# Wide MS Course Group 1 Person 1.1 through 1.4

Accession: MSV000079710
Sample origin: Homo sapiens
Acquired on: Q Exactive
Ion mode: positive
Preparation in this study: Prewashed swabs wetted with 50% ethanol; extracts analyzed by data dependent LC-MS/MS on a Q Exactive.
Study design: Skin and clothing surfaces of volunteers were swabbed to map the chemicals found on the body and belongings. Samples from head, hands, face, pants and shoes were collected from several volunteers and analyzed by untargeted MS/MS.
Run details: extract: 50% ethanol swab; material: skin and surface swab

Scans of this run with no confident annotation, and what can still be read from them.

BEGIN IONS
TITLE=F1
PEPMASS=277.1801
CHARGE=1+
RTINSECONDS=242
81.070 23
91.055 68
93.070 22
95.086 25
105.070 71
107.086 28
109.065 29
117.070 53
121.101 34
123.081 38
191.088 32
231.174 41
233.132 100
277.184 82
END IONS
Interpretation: Mass differences fit CH2O2 to 231.174. Fragments with one fitting formula: 123.081 C8H11O+, 121.101 C9H13+, 117.070 C9H9+, 109.065 C7H9O+, 107.086 C8H11+, 105.070 C8H9+, 95.086 C7H11+, 93.070 C7H9+, 91.055 C7H7+, 81.070 C6H9+. Formula: undetermined. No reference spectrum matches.

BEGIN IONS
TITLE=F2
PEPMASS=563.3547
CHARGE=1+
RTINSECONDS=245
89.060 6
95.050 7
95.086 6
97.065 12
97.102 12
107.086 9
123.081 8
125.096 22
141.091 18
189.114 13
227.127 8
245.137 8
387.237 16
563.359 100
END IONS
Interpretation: Fragments with one fitting formula: 125.096 C8H13O+, 123.081 C8H11O+, 107.086 C8H11+, 97.102 C7H13+, 97.065 C6H9O+, 95.086 C7H11+, 95.050 C6H7O+, 89.060 C4H9O2+. Formula: undetermined. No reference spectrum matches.

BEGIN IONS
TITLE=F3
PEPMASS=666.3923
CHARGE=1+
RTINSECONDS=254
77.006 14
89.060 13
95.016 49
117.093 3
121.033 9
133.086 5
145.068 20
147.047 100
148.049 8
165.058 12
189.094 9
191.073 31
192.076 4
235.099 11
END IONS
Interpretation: Fragments with one fitting formula: 133.086 C6H13O3+, 89.060 C4H9O2+. Formula: undetermined. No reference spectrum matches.

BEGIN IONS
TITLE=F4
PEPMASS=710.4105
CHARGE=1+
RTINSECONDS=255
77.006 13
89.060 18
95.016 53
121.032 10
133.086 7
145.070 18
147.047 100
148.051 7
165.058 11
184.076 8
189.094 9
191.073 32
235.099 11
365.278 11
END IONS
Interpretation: Fragments with one fitting formula: 133.086 C6H13O3+, 89.060 C4H9O2+. Formula: undetermined. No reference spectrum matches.

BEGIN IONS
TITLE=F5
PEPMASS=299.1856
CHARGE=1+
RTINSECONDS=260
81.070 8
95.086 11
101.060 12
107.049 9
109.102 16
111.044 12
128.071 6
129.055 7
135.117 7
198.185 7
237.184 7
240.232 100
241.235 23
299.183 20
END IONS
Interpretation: Tentative composition C16H27O5+. This scan alone may not settle the call. Much of the strong signal is not assigned to this ion.

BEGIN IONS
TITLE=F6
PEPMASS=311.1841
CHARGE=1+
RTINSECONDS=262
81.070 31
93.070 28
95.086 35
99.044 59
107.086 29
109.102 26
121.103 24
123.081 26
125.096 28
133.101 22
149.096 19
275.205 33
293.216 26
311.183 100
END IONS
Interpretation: Tentative composition C15H28NaO5+. Another ion of the same compound would help confirm this.
Annotated peaks: 81.070 = C6H9+ | 93.070 = C7H9+ | 95.086 = C7H11+ | 99.044 = C5H7O2+ | 107.086 = C8H11+ | 109.102 = C8H13+ | 123.081 = C8H11O+ (C7H17NaO4 lost) | 125.096 = C8H13O+ (C7H15NaO4 lost) | 133.101 = C10H13+ (C5H15NaO5 lost) | 149.096 = C10H13O+ (C5H15NaO4 lost) | 311.183 = precursor

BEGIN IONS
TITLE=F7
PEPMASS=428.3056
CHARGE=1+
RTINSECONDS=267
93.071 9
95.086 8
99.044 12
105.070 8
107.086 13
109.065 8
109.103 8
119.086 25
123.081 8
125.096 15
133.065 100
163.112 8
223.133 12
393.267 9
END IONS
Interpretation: Fragments with one fitting formula: 163.112 C11H15O+, 125.096 C8H13O+, 123.081 C8H11O+, 119.086 C9H11+, 109.065 C7H9O+, 107.086 C8H11+, 105.070 C8H9+, 99.044 C5H7O2+, 95.086 C7H11+. Formula: undetermined. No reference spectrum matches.

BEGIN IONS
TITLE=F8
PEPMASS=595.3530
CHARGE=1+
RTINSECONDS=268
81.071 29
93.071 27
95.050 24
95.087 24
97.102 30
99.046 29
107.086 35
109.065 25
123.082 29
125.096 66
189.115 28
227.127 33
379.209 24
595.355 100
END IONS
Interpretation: Fragments with one fitting formula: 125.096 C8H13O+, 109.065 C7H9O+, 107.086 C8H11+, 97.102 C7H13+, 95.050 C6H7O+, 81.071 C6H9+. Formula: undetermined. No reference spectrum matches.

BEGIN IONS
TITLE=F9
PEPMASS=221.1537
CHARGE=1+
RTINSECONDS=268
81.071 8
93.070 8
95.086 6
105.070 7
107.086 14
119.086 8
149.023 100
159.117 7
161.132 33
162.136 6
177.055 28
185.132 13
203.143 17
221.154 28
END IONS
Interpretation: Ion C14H21O2+, likely [M+H]+ of C14H20O2; structure open. Much of the strong signal is not assigned to this ion.

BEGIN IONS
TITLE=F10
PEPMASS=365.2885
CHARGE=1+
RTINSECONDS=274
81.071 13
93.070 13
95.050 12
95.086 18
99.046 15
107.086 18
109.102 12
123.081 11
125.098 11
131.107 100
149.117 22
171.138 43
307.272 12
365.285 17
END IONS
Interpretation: Fragments with one fitting formula: 149.117 C7H17O3+, 131.107 C7H15O2+, 123.081 C8H11O+, 109.102 C8H13+, 107.086 C8H11+, 95.086 C7H11+, 95.050 C6H7O+, 93.070 C7H9+, 81.071 C6H9+. Tentative formulas, best first: C19H41O6+ (75% of fragment height). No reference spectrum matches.

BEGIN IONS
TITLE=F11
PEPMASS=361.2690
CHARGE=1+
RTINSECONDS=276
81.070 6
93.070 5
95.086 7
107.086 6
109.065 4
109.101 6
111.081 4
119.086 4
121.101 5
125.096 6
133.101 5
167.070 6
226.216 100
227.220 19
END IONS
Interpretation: Fragments with one fitting formula: 125.096 C8H13O+, 109.101 C8H13+, 107.086 C8H11+, 95.086 C7H11+, 81.070 C6H9+. Tentative formulas, best first: C18H37N2O5+ (92% of fragment height). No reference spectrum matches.

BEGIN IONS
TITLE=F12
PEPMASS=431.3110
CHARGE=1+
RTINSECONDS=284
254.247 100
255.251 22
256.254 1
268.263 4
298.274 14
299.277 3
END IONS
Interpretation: Tentative formulas, best first: C22H43N2O6+ (67% of fragment height). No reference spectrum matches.

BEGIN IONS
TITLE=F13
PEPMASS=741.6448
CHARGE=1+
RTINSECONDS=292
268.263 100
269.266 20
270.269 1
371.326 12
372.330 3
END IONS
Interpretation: Tentative composition C42H85N4O6+.
Annotated peaks: 268.263 = C17H34NO+ | 371.326 = C21H43N2O3+
Ranked candidates for C21H42N2O3 [2M+H]+: Myristamidopropyl betaine, CCCCCCCCCCCCCC(=O)NCCC[N+](C)(C)CC(=O)[O-]: 30% | other: 70%

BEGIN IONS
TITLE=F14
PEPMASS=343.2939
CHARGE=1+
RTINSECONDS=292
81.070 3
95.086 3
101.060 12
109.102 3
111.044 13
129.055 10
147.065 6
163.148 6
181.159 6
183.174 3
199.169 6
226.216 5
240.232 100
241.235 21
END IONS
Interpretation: Tentative composition C19H39N2O3+.
Annotated peaks: 101.060 = C5H9O2+ | 111.044 = C6H7O2+ | 129.055 = C6H9O3+ | 163.148 = C12H19+ (C7H20N2O3 lost) | 181.159 = C12H21O+ (C7H18N2O2 lost) | 199.169 = C12H23O2+ (C7H16N2O lost) | 226.216 = C14H28NO+ (C5H11NO2 lost) | 240.232 = C15H30NO+ (C4H9NO2 lost)

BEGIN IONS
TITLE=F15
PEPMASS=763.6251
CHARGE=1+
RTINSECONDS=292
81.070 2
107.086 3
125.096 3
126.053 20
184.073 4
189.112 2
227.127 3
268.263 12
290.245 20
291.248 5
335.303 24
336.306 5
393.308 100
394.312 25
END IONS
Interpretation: Tentative composition C42H84N4NaO6+. Class: Carboxylic acids and derivatives.
Annotated peaks: 126.053 = C4H9NNaO2+ | 268.263 = C17H34NO+

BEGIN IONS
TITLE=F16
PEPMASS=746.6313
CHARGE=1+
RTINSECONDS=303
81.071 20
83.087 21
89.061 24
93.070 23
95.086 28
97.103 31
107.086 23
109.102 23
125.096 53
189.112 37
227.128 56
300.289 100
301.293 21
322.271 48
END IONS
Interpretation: Fragments with one fitting formula: 125.096 C8H13O+, 109.102 C8H13+, 107.086 C8H11+, 95.086 C7H11+, 93.070 C7H9+. Formula: undetermined. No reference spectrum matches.

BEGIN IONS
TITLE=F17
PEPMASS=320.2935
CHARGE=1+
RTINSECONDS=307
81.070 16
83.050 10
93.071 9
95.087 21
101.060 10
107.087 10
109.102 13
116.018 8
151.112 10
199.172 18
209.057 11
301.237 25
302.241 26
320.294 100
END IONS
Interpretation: Tentative composition C19H39NNaO+. Another ion of the same compound would help confirm this.

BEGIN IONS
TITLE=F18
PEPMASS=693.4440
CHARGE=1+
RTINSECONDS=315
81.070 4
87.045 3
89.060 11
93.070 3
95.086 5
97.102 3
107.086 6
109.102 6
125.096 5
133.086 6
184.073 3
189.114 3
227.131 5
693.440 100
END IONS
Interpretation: Fragments with one fitting formula: 133.086 C6H13O3+, 125.096 C8H13O+, 109.102 C8H13+, 107.086 C8H11+, 97.102 C7H13+, 95.086 C7H11+, 93.070 C7H9+, 89.060 C4H9O2+, 87.045 C4H7O2+, 81.070 C6H9+. Tentative formulas, best first: C34H66N2O10P+ (100% of fragment height). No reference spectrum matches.

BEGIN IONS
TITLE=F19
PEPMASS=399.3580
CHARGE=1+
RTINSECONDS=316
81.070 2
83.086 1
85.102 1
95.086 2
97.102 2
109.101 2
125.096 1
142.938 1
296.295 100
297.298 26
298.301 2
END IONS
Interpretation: [M+H]+ of C23H46N2O3; probably pendecamaine, CCCCCCCCCCCCCCCC(=O)NCCC[N+](C)(C)CC(=O)[O-] or a near isomer. Class: Carboxylic acids and derivatives.
Annotated peaks: 296.295 = C19H38NO+ (C4H9NO2 lost)
Ranked candidates for C23H46N2O3 [M+H]+: pendecamaine, CCCCCCCCCCCCCCCC(=O)NCCC[N+](C)(C)CC(=O)[O-]: 80% | other: 20%

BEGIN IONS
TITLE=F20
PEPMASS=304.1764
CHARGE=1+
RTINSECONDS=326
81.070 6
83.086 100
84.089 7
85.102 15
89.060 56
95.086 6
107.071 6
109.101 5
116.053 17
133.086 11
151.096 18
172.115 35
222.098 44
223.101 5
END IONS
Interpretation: Fragments with one fitting formula: 133.086 C6H13O3+, 107.071 C4H11O3+, 95.086 C7H11+, 89.060 C4H9O2+, 85.102 C6H13+, 83.086 C6H11+, 81.070 C6H9+. Tentative formulas, best first: C14H26NO6+ (77% of fragment height). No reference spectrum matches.

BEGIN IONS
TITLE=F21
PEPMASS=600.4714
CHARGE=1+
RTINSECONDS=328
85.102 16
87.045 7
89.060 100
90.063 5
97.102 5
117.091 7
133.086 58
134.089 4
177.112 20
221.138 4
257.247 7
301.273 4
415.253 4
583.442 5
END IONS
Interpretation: Fragments with one fitting formula: 133.086 C6H13O3+, 117.091 C6H13O2+, 89.060 C4H9O2+, 87.045 C4H7O2+, 85.102 C6H13+. Formula: undetermined. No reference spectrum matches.

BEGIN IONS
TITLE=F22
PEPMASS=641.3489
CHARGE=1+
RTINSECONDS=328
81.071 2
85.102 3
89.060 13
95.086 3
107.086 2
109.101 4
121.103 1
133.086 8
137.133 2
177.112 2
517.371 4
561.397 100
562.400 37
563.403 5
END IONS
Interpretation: Fragments with one fitting formula: 133.086 C6H13O3+, 89.060 C4H9O2+. Formula: undetermined. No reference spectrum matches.

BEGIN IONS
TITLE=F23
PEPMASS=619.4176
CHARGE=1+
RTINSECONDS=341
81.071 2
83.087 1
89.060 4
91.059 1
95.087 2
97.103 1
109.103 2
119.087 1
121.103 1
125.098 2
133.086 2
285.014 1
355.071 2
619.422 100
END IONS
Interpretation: Ion C34H60NaO8+, likely [M+Na]+ of C34H60O8; structure open.

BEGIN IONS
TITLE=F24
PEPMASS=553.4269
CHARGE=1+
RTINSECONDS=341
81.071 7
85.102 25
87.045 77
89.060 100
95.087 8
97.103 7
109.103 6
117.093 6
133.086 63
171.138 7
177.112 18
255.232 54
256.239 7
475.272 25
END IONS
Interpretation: Fragments with one fitting formula: 133.086 C6H13O3+, 89.060 C4H9O2+, 87.045 C4H7O2+, 85.102 C6H13+. Formula: undetermined. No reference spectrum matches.

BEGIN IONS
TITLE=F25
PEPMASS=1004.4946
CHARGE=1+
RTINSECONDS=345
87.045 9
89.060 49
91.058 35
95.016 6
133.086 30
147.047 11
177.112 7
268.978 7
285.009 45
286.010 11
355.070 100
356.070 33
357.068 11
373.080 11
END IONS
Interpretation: Fragments with one fitting formula: 133.086 C6H13O3+, 89.060 C4H9O2+, 87.045 C4H7O2+. Formula: undetermined. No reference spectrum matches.

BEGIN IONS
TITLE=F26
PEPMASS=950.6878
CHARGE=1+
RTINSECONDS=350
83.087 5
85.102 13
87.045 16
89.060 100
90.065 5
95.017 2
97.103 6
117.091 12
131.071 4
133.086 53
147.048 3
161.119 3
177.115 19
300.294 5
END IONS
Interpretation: Fragments with one fitting formula: 133.086 C6H13O3+, 117.091 C6H13O2+, 89.060 C4H9O2+, 87.045 C4H7O2+, 85.102 C6H13+. Formula: undetermined. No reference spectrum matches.

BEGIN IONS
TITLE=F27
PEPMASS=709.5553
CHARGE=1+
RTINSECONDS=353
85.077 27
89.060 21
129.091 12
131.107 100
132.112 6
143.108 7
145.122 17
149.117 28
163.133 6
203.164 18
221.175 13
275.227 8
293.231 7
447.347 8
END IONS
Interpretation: Fragments with one fitting formula: 163.133 C8H19O3+, 149.117 C7H17O3+, 131.107 C7H15O2+, 129.091 C7H13O2+, 89.060 C4H9O2+, 85.077 C4H9N2+. Formula: undetermined. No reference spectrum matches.

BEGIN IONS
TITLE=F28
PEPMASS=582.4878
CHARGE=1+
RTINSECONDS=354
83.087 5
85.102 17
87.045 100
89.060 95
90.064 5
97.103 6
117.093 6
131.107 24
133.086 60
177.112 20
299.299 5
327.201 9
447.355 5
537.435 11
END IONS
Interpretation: Fragments with one fitting formula: 133.086 C6H13O3+, 131.107 C7H15O2+, 89.060 C4H9O2+, 87.045 C4H7O2+, 85.102 C6H13+. Formula: undetermined. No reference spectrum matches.

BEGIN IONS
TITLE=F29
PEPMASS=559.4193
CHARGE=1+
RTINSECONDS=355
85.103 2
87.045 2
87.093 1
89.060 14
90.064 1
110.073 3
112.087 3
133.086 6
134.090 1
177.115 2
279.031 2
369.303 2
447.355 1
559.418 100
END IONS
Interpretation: Tentative composition C29H60NaO8+. Another ion of the same compound would help confirm this.
Annotated peaks: 87.045 = C4H7O2+ | 559.418 = precursor
